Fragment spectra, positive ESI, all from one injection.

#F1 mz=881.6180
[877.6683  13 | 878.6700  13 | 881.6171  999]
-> Ion formula probably C44H90NaO15+. Another ion of the same compound would help confirm this. Elutes at 7.5 min.

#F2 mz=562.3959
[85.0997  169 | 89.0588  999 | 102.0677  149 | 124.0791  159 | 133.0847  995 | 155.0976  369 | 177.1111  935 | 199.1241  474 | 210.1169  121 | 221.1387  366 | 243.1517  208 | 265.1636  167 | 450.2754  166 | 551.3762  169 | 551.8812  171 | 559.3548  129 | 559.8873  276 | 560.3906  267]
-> Small ions: 89.0588 C4H9O2+. Formula: undetermined. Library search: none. Elutes at 7.4 min.

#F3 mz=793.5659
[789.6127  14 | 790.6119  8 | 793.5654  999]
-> Ion formula probably C40H82NaO13+. Another ion of the same compound would help confirm this. Elutes at 7.6 min.

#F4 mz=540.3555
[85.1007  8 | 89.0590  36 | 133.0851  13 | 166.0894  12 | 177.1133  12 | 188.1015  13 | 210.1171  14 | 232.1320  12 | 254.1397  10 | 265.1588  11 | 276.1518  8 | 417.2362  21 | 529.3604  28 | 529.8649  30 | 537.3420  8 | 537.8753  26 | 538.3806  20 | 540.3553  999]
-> Small ions: 133.0851 C6H13O3+, 89.0590 C4H9O2+, 85.1007 C6H13+. Formula: undetermined. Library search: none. Elutes at 7.5 min.

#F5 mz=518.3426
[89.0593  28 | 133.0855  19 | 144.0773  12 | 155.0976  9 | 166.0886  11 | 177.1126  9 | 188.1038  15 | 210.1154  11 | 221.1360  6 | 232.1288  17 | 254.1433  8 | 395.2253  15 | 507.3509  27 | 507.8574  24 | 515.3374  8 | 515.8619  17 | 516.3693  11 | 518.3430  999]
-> Small ions: 133.0855 C6H13O3+, 89.0593 C4H9O2+. Formula: undetermined. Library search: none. Elutes at 7.5 min.

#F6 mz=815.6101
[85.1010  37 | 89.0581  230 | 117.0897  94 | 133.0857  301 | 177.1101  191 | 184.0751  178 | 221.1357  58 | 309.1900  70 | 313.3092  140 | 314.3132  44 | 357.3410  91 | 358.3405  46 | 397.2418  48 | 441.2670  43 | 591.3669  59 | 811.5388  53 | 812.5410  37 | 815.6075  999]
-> Small ions: 133.0857 C6H13O3+, 85.1010 C6H13+. Formula: undetermined. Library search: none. Elutes at 7.6 min.

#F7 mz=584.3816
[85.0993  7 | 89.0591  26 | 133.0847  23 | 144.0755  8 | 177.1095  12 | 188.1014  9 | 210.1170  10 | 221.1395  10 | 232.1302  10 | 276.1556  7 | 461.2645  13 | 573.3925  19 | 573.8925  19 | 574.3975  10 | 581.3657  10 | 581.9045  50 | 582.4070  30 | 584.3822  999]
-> Small ions: 144.0755 C5H10N3O2+, 89.0591 C4H9O2+. Formula: undetermined. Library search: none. Elutes at 7.5 min.

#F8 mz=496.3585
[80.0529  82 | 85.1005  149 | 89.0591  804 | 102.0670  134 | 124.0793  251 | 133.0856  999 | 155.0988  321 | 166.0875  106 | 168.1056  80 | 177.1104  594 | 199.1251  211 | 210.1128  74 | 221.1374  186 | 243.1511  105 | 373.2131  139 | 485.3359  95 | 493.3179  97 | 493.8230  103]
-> Small ions: 133.0856 C6H13O3+, 89.0591 C4H9O2+, 85.1005 C6H13+. Formula: undetermined. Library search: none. Elutes at 7.5 min.

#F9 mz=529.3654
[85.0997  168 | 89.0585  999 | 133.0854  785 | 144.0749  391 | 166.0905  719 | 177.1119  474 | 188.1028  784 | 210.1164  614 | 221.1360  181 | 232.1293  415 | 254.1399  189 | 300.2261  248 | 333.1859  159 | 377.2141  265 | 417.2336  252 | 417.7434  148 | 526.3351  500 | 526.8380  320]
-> Small ions: 133.0854 C6H13O3+. Formula: undetermined. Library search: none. Elutes at 7.5 min.

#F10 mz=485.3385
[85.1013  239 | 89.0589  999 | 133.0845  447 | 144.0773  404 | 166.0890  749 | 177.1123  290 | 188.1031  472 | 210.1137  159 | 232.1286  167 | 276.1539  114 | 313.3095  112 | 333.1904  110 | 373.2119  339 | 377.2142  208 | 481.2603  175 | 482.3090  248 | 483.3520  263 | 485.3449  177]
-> Small ions: 89.0589 C4H9O2+, 85.1013 C6H13+. Formula: undetermined. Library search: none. Elutes at 7.5 min.

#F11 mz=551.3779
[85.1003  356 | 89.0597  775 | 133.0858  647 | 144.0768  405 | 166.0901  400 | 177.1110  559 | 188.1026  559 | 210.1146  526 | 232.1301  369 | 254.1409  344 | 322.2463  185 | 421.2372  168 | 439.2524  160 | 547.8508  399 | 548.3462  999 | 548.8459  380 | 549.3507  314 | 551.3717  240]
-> Small ions: 133.0858 C6H13O3+, 89.0597 C4H9O2+, 85.1003 C6H13+. Formula: undetermined. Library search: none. Elutes at 7.5 min.

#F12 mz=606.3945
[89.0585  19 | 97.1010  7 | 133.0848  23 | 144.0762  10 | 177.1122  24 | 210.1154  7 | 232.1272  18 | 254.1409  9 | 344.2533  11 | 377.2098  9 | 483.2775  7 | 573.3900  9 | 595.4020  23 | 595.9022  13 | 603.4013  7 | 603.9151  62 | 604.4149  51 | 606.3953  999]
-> Small ions: 144.0762 C5H10N3O2+, 97.1010 C7H13+. Formula: undetermined. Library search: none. Elutes at 7.4 min.

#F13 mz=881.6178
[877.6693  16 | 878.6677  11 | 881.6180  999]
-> Ion formula probably C44H90NaO15+. Another ion of the same compound would help confirm this. Elutes at 7.6 min.

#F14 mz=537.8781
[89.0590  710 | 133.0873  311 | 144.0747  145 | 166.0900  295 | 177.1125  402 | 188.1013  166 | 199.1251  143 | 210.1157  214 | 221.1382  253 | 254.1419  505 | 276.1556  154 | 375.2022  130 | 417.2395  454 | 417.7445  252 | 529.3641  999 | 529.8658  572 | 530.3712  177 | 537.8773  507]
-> Small ions: 89.0590 C4H9O2+. Formula: undetermined. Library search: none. Elutes at 7.5 min.

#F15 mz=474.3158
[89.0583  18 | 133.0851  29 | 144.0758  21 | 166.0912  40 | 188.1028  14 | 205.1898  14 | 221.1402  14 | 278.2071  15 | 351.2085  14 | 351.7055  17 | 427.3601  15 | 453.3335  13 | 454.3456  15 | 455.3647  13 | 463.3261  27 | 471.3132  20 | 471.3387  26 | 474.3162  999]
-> Small ions: 144.0758 C5H10N3O2+, 133.0851 C6H13O3+. Formula: undetermined. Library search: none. Elutes at 7.6 min.

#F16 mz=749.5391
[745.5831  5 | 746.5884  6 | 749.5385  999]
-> Ion formula probably C38H78NaO12+. Another ion of the same compound would help confirm this. Elutes at 7.6 min.

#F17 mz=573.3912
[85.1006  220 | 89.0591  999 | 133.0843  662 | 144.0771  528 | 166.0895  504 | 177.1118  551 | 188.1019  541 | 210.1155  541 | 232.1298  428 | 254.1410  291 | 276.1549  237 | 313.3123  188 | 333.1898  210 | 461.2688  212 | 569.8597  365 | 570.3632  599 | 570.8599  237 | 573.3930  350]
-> Small ions: 89.0591 C4H9O2+, 85.1006 C6H13+. Formula: undetermined. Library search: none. Elutes at 7.4 min.

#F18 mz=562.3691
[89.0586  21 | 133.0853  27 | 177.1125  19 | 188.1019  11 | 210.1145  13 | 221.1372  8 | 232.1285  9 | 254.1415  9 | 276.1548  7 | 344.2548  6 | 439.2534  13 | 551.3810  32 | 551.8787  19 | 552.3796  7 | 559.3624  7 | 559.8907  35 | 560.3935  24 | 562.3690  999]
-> Small ions: 133.0853 C6H13O3+, 89.0586 C4H9O2+. Formula: undetermined. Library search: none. Elutes at 7.5 min.

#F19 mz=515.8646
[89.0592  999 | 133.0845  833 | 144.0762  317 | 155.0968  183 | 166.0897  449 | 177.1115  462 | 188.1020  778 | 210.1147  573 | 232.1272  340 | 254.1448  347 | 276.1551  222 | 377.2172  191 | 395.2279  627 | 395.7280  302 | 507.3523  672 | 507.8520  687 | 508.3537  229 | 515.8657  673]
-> Small ions: 89.0592 C4H9O2+. Formula: undetermined. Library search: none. Elutes at 7.5 min.

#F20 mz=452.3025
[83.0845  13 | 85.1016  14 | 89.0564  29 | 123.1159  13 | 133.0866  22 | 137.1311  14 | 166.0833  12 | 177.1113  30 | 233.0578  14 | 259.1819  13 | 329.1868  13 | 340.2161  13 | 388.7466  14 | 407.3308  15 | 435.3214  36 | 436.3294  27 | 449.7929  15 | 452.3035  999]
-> Small ions: 137.1311 C10H17+, 123.1159 C9H15+, 83.0845 C6H11+. Formula: undetermined. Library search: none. Elutes at 7.6 min.

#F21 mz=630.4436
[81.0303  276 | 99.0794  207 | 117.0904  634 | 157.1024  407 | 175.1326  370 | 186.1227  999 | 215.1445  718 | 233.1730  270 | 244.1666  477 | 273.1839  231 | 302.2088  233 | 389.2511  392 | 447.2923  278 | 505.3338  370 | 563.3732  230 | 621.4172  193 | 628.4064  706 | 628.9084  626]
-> Small ions: 117.0904 C6H13O2+. Formula: undetermined. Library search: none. Elutes at 7.5 min.

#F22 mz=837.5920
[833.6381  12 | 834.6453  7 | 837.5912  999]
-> Ion formula probably C42H86NaO14+. Another ion of the same compound would help confirm this. Elutes at 7.6 min.

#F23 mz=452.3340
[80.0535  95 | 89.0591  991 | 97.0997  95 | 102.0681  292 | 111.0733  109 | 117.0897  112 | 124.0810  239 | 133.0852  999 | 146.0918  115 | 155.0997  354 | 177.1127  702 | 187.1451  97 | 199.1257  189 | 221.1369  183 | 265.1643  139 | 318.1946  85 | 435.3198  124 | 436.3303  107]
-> Ion formula probably C24H47NNaO5+. Another ion of the same compound would help confirm this. Elutes at 7.5 min.
Peaks:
- 117.0897 = C6H13O2+

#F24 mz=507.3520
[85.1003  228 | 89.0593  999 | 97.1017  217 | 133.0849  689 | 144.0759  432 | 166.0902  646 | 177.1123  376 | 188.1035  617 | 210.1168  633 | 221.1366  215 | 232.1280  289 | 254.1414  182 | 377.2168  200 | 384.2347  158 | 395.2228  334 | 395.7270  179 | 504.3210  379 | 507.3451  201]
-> Small ions: 144.0759 C5H10N3O2+, 89.0593 C4H9O2+, 85.1003 C6H13+. Formula: undetermined. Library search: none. Elutes at 7.5 min.

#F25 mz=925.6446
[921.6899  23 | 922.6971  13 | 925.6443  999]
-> Ion formula probably C46H94NaO16+. Another ion of the same compound would help confirm this. Elutes at 7.5 min.
